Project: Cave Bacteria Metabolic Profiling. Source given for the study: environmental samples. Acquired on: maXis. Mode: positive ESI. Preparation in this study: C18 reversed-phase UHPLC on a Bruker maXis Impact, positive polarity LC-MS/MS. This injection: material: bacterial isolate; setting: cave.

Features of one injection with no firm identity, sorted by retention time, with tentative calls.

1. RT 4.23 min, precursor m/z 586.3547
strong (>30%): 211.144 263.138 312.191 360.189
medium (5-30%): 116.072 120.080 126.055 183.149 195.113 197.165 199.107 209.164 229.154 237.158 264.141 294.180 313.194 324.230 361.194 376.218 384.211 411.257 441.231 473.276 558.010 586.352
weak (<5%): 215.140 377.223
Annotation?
Likely formula C31H47N5O6 ([M+H]+, ion C31H48N5O6+). A better scan would help confirm this. Confidence 0.91.
Peak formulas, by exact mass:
  m/z 384.211 C18H30N3O6+
  m/z 376.218 C15H30N5O6+
  m/z 229.154 C11H21N2O3+
  m/z 215.140 C10H19N2O3+
  m/z 211.144 C11H19N2O2+
  m/z 209.164 C12H21N2O+
  m/z 199.107 C9H15N2O3+
  m/z 197.165 C11H21N2O+
  m/z 195.113 C10H15N2O2+
  m/z 183.149 C10H19N2O+
  m/z 126.055 C6H8NO2+
  m/z 120.080 C8H10N+
  m/z 116.072 C5H10NO2+

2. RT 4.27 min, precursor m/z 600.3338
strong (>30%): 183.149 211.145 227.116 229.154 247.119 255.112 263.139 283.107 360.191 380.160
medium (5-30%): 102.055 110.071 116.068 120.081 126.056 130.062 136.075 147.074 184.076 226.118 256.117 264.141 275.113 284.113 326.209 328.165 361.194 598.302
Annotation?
Likely formula C31H45N5O7 ([M+H]+, ion C31H46N5O7+). A better scan would help confirm this. Confidence 0.88.
Peak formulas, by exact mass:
  m/z 283.107 C16H15N2O3+
  m/z 263.139 C14H19N2O3+
  m/z 255.112 C15H15N2O2+
  m/z 229.154 C11H21N2O3+
  m/z 226.118 C10H16N3O3+
  m/z 211.145 C11H19N2O2+
  m/z 184.076 C12H10NO+
  m/z 183.149 C10H19N2O+
  m/z 136.075 C8H10NO+
  m/z 126.056 C6H8NO2+
  m/z 120.081 C8H10N+
  m/z 110.071 C5H8N3+
  m/z 102.055 C4H8NO2+

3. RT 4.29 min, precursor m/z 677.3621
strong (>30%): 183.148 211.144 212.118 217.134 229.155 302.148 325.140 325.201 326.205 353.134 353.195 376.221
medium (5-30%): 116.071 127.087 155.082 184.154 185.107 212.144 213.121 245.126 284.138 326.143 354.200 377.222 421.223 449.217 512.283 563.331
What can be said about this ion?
Likely formula C36H48N6O7 ([M+H]+, ion C36H49N6O7+). Class: Polypeptides. A better scan would help confirm this. Confidence 0.90.
Peak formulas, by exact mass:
  m/z 229.155 C11H21N2O3+
  m/z 217.134 C13H17N2O+
  m/z 212.118 C13H14N3+
  m/z 211.144 C11H19N2O2+
  m/z 185.107 C12H13N2+
  m/z 183.148 C10H19N2O+
  m/z 155.082 C7H11N2O2+
  m/z 127.087 C6H11N2O+
  m/z 116.071 C5H10NO2+
